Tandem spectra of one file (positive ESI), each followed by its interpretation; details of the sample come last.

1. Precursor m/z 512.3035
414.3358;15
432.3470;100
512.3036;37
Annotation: Ion formula probably C27H46NO6S+. Confidence 0.87. tR 3.4 min.
Fragment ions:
512.3036 C27H46NO6S+ (precursor)
432.3470 C27H46NO3+ (loss of SO3)
414.3358 C27H44NO2+ (loss of H2O4S)

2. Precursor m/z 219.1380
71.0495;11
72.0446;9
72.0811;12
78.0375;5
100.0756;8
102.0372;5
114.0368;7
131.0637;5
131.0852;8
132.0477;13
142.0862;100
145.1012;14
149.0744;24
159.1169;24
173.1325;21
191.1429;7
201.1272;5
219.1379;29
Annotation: Ion formula C14H19O2+; adduct and structure open. Some main peaks are unassigned, so the spectrum may be mixed. tR 3.4 min.

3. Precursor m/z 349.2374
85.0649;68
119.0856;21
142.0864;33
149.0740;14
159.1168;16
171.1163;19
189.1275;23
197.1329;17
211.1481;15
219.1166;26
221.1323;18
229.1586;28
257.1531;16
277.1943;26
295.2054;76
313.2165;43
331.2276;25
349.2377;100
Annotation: C21H33O4+; most likely C21H32O4 as [M+H]+. No structure assigned. Confidence 0.76. tR 3.4 min.
Fragment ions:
349.2377 C21H33O4+ (precursor)
331.2276 C21H31O3+ (loss of H2O)
313.2165 C21H29O2+ (loss of 2 H2O)
295.2054 C21H27O+ (loss of 3 H2O)
277.1943 C21H25+ (loss of H8O4)
229.1586 C16H21O+
189.1275 C13H17O+
171.1163 C13H15+
159.1168 C12H15+
119.0856 C9H11+
85.0649 C5H9O+

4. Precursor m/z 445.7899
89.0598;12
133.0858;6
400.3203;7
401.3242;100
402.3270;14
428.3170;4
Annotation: Small ions: 133.0858 C6H13O3+, 89.0598 C4H9O2+. tR 3.4 min.

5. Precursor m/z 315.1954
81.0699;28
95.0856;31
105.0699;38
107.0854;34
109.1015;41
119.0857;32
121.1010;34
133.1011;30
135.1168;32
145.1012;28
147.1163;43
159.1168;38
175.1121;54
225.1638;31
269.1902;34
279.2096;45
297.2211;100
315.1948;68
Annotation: Ion formula C20H27O3+; adduct and structure open. Possibly formed in the source. Confidence 1.00. tR 3.4 min.
Fragment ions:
315.1948 C20H27O3+ (precursor)
269.1902 C19H25O+ (loss of CH2O2)
225.1638 C17H21+ (loss of C3H6O3)
175.1121 C12H15O+
159.1168 C12H15+
147.1163 C11H15+
145.1012 C11H13+
135.1168 C10H15+
133.1011 C10H13+
119.0857 C9H11+
109.1015 C8H13+
107.0854 C8H11+
105.0699 C8H9+
95.0856 C7H11+
81.0699 C6H9+

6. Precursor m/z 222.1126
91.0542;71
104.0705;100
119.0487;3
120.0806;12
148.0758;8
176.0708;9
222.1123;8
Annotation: [M+H]+ of C12H15NO3, probably ethyl 2-[(2-phenylacetyl)amino]acetate, CCOC(=O)CNC(=O)Cc1ccccc1. Likely class: Carboxylic acids and derivatives. Confidence 0.72. tR 3.4 min.
Fragment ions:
222.1123 C12H16NO3+ (precursor)
176.0708 C10H10NO2+ (loss of C2H6O)
148.0758 C9H10NO+ from *CNC(=O)Cc1ccccc1
120.0806 C8H10N+
104.0705 C4H10NO2+ from *NCC(=O)OCC
91.0542 C7H7+ benzyl/tropylium
Structure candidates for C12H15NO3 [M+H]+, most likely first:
72% ethyl 2-[(2-phenylacetyl)amino]acetate, CCOC(=O)CNC(=O)Cc1ccccc1
28% something else

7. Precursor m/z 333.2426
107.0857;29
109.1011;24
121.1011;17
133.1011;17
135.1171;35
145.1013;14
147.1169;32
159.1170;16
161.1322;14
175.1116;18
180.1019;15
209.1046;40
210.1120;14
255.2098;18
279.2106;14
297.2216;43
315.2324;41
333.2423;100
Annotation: [M+H]+ of C21H32O3; probably Alfaxalone, CC(=O)C1CCC2C3CCC4CC(O)CCC4(C)C3C(=O)CC12C or a near isomer. Confidence 0.83. tR 3.5 min.
Fragment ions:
333.2423 C21H33O3+ (precursor)
315.2324 C21H31O2+ (loss of H2O)
297.2216 C21H29O+ (loss of 2 H2O)
279.2106 C21H27+ (loss of 3 H2O)
255.2098 C19H27+ (loss of C2H6O3)
175.1116 C12H15O+
161.1322 C12H17+
159.1170 C12H15+
147.1169 C11H15+
145.1013 C11H13+
135.1171 C10H15+
133.1011 C10H13+
109.1011 C8H13+
107.0857 C8H11+
Structure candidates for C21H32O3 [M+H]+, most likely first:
48% Alfaxalone, CC(=O)C1CCC2C3CCC4CC(O)CCC4(C)C3C(=O)CC12C
15% CC(=O)C1=CC(O)C2C3CCC4CC(O)CCC4(C)C3CCC12C
7% CC(=O)C12OC1CC1C3CCC4CC(O)CCC4(C)C3CCC12C
4% CC12CC(=O)C3C(CCC4CCCCC43C)C1CCC2C(=O)CO
4% CC(=O)C1CCC2C3CCC4CCC(O)CC4(C)C3C(=O)CC12C
22% something else

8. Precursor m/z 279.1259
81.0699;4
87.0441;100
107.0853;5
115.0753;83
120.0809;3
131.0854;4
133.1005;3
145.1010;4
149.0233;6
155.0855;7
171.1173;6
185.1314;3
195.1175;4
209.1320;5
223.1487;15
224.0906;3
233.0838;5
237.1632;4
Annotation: Small ions: 155.0855 C12H11+, 115.0753 C6H11O2+, 107.0853 C8H11+, 87.0441 C4H7O2+. Formula candidates: C12H23O5S+ (score 0.21, explains 59%). tR 3.5 min.

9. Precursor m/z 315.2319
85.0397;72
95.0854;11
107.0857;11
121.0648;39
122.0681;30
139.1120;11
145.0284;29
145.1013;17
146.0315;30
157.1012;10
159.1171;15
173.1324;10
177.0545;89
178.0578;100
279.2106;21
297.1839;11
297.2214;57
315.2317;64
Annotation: Ion formula C21H31O2+; adduct and structure open. This scan alone may not settle the call. tR 3.5 min.

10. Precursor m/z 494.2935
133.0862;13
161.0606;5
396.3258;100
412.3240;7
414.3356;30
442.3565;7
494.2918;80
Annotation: C27H44NO5S+; most likely C27H43NO5S as [M+H]+. No structure assigned. Confidence 0.74. tR 3.5 min.
Fragment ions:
494.2918 C27H44NO5S+ (precursor)
414.3356 C27H44NO2+ (loss of SO3)
396.3258 C27H42NO+ (loss of H2O4S)

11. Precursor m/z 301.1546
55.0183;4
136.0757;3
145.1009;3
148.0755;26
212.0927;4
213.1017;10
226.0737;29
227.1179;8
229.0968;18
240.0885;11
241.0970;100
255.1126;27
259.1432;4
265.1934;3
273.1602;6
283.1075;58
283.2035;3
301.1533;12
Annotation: Ion formula probably C17H21N2O3+. Confidence 0.66. tR 3.6 min.
Fragment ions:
301.1533 C17H21N2O3+ (precursor)
273.1602 C16H21N2O2+ (loss of CO)
259.1432 C15H19N2O2+ (loss of C2H2O)
255.1126 C15H15N2O2+ (loss of C2H6O)
241.0970 C14H13N2O2+ (loss of C3H8O)
240.0885 C14H12N2O2+•
229.0968 C13H13N2O2+ (loss of C4H8O)
227.1179 C14H15N2O+ (loss of C3H6O2)
226.0737 C13H10N2O2+•
213.1017 C13H13N2O+ (loss of C4H8O2)
148.0755 C9H10NO+

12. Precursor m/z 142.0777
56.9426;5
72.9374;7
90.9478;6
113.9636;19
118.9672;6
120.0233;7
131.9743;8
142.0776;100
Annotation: Likely inorganic or metal-containing ion. Confidence 0.80. tR 3.6 min.

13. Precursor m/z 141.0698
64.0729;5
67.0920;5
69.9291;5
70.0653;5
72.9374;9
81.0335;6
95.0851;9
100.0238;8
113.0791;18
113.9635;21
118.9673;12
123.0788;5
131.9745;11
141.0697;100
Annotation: Unassigned. tR 3.6 min.

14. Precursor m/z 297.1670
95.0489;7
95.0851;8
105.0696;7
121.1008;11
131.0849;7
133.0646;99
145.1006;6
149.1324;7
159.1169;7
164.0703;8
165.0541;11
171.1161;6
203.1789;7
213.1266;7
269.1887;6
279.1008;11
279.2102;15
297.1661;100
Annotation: Ion formula probably C14H26NaO5+. The call may need more than this one scan. Confidence 0.51. tR 3.6 min.
Fragment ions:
297.1661 C14H26NaO5+ (precursor)
171.1161 C13H15+
159.1169 C12H15+
149.1324 C11H17+
145.1006 C11H13+
133.0646 C9H9O+
131.0849 C10H11+
105.0696 C8H9+
95.0851 C7H11+
95.0489 C6H7O+

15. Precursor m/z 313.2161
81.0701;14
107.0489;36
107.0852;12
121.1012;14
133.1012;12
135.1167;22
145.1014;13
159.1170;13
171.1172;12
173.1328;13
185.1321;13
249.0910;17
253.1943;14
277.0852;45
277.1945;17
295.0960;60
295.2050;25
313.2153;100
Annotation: Ion formula C21H29O2+; adduct and structure open. Confidence 1.00. tR 3.7 min.
Fragment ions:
313.2153 C21H29O2+ (precursor)
295.2050 C21H27O+ (loss of H2O)
277.1945 C21H25+ (loss of 2 H2O)
253.1943 C19H25+ (loss of C2H4O2)
185.1321 C14H17+
173.1328 C13H17+
171.1172 C13H15+
159.1170 C12H15+
145.1014 C11H13+
135.1167 C10H15+
133.1012 C10H13+
107.0852 C8H11+
107.0489 C7H7O+
81.0701 C6H9+
Structure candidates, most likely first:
8% Alfadolone, CC12CC(=O)C3C(CCC4CC(O)CCC43C)C1CCC2C(=O)CO as [M+H-2H2O]+
8% Bezisterim, C#CC1(O)CCC2C3C(O)C=C4CC(O)CCC4(C)C3CCC21C as [M+H-H2O]+
6% Dehydroepiandrosterone acetate, CC(=O)OC1CCC2(C)C(=CCC3C4CCC(=O)C4(C)CCC32)C1 as [M+H-H2O]+
5% 11alpha,12alpha-Epoxy-5beta-pregnane-3,20-dione, CC(=O)C1CCC2C3CCC4CC(=O)CCC4(C)C3C3OC3C12C as [M+H-H2O]+
4% CC12CCC3C(CCC4CC(CC(=O)O)=CCC43C)C1CCC2=O as [M+H-H2O]+
69% something else

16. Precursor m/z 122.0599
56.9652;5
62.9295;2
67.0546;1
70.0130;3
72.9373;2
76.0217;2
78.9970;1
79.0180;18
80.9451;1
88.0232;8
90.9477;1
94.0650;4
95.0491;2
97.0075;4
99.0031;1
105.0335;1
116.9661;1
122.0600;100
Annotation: Ion formula probably C7H8NO+. Confidence 0.90. tR 3.7 min.
Fragment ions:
122.0600 C7H8NO+ (precursor)
105.0335 C7H5O+ (loss of NH3)
95.0491 C6H7O+ (loss of HCN)
94.0650 C6H8N+ (loss of CO)
79.0180 C5H3O+ (loss of C2H5N)
67.0546 C5H7+ (loss of C2HNO)

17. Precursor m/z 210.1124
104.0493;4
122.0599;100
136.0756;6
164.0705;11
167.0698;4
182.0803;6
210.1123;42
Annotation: C11H16NO3+; most likely C11H15NO3 as [M+H]+. No structure assigned. Confidence 0.81. tR 3.7 min.
Fragment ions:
210.1123 C11H16NO3+ (precursor)
182.0803 C9H12NO3+ (loss of C2H4)
164.0705 C9H10NO2+ (loss of C2H6O)
136.0756 C8H10NO+ (loss of C3H6O2)
122.0599 C7H8NO+ (loss of C4H8O2)

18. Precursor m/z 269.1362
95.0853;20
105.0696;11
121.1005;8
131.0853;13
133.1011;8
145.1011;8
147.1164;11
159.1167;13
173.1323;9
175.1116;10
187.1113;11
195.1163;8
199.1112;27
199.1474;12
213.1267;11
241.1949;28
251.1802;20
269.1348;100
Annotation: Ion formula probably C12H22NaO5+. The call may need more than this one scan. tR 3.7 min.

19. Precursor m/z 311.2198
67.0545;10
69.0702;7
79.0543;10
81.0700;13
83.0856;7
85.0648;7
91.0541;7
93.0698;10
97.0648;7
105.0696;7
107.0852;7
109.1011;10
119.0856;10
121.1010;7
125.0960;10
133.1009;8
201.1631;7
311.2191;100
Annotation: Small ions: 133.1009 C10H13+, 125.0960 C8H13O+, 119.0856 C9H11+, 109.1011 C8H13+, 107.0852 C8H11+, 105.0696 C8H9+, 97.0648 C6H9O+, 93.0698 C7H9+, 91.0541 C7H7+, 85.0648 C5H9O+, 83.0856 C6H11+, 81.0700 C6H9+, 79.0543 C6H7+, 69.0702 C5H9+, 67.0545 C5H7+. Often a marker: 91.0541 (benzyl or tropylium); isomers are possible. tR 3.7 min.

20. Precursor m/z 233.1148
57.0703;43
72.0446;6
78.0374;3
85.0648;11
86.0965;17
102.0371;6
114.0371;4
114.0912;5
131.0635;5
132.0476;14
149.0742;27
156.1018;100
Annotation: Small ions: 156.1018 C8H14NO2+, 114.0912 C6H12NO+, 86.0965 C5H12N+, 85.0648 C5H9O+, 72.0446 C3H6NO+, 57.0703 C4H9+. Often a marker: 86.0965 (leucine or isoleucine immonium); isomers are possible. tR 3.8 min.

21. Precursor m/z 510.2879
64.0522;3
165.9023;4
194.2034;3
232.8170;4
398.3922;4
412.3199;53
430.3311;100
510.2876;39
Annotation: Ion formula probably C27H44NO6S+. Confidence 0.84. tR 3.8 min.
Fragment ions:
510.2876 C27H44NO6S+ (precursor)
430.3311 C27H44NO3+ (loss of SO3)
412.3199 C27H42NO2+ (loss of H2O4S)

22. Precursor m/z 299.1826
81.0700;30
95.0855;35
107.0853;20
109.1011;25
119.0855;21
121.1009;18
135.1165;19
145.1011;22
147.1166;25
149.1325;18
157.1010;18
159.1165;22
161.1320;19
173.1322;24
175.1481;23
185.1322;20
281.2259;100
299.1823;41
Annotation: Small ions: 173.1322 C13H17+, 161.1320 C12H17+, 159.1165 C12H15+, 157.1010 C12H13+, 149.1325 C11H17+, 147.1166 C11H15+, 145.1011 C11H13+, 135.1165 C10H15+, 119.0855 C9H11+, 109.1011 C8H13+, 107.0853 C8H11+, 95.0855 C7H11+, 81.0700 C6H9+. tR 3.8 min.

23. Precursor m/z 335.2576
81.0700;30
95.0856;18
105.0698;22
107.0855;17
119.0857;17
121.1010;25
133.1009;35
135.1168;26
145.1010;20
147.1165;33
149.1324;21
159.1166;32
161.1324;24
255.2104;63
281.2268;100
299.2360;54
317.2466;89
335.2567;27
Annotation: Tentatively 11-Keto-pregnanediol, CC(O)C1CCC2C3CCC4CC(O)CCC4(C)C3C(=O)CC12C or a related isomer (C21H34O3, [M+H]+). Confidence 0.63. tR 3.9 min.
Fragment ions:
335.2567 C21H35O3+ (precursor)
317.2466 C21H33O2+ (loss of H2O)
299.2360 C21H31O+ (loss of 2 H2O)
281.2268 C21H29+ (loss of 3 H2O)
255.2104 C19H27+ (loss of C2H8O3)
161.1324 C12H17+
159.1166 C12H15+
149.1324 C11H17+
147.1165 C11H15+
145.1010 C11H13+
135.1168 C10H15+
133.1009 C10H13+
119.0857 C9H11+
107.0855 C8H11+
105.0698 C8H9+
95.0856 C7H11+
81.0700 C6H9+

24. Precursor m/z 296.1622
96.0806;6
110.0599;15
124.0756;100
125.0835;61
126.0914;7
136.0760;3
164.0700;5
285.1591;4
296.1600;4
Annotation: Formula candidates: C12H27NO5P+ (score 0.58, explains 80%). If right, neutral C12H26NO5P, [M+H]+. If C12H27NO5P+: main product ions: 164.0700 C9H10NO2+, 126.0914 C7H12NO+, 124.0756 C7H10NO+, 110.0599 C6H8NO+, 96.0806 C6H10N+. tR 3.9 min.

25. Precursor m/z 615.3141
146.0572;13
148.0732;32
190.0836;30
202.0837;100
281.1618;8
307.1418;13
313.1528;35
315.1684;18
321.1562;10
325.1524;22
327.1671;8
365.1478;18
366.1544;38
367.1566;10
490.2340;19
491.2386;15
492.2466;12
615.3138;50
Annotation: [M+Na]+ of C33H44N4O6; best candidate, uncertain: Urobilinogen, CCC1=C(C)C(Cc2[nH]c(Cc3[nH]c(CC4NC(=O)C(C)=C4CC)c(C)c3CCC(=O)O)c(CCC(=O)O)c2C)NC1=O. Likely class: Tetrapyrroles and derivatives. Confidence 0.63. tR 3.9 min.
Fragment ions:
615.3138 C33H44N4NaO6+ (precursor)
492.2466 C26H35N3NaO5+
366.1544 C19H23N2NaO4+•
365.1478 C19H22N2NaO4+
325.1524 C17H22N2NaO3+
315.1684 C16H24N2NaO3+
313.1528 C16H22N2NaO3+
307.1418 C17H20N2NaO2+
281.1618 C16H22N2NaO+
202.0837 C10H13NNaO2+
190.0836 C9H13NNaO2+
148.0732 C7H11NNaO+
146.0572 C7H9NNaO+
Structure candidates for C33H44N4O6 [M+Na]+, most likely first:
63% Urobilinogen, CCC1=C(C)C(Cc2[nH]c(Cc3[nH]c(CC4NC(=O)C(C)=C4CC)c(C)c3CCC(=O)O)c(CCC(=O)O)c2C)NC1=O
4% CCC1=C(C)C(Cc2[nH]c(Cc3[nH]c(CC4NC(=O)C(CC)=C4C)c(C)c3CCC(=O)O)c(CCC(=O)O)c2C)NC1=O
33% something else

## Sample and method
Source given for the study: environmental samples
Instrument: Q Exactive
Method: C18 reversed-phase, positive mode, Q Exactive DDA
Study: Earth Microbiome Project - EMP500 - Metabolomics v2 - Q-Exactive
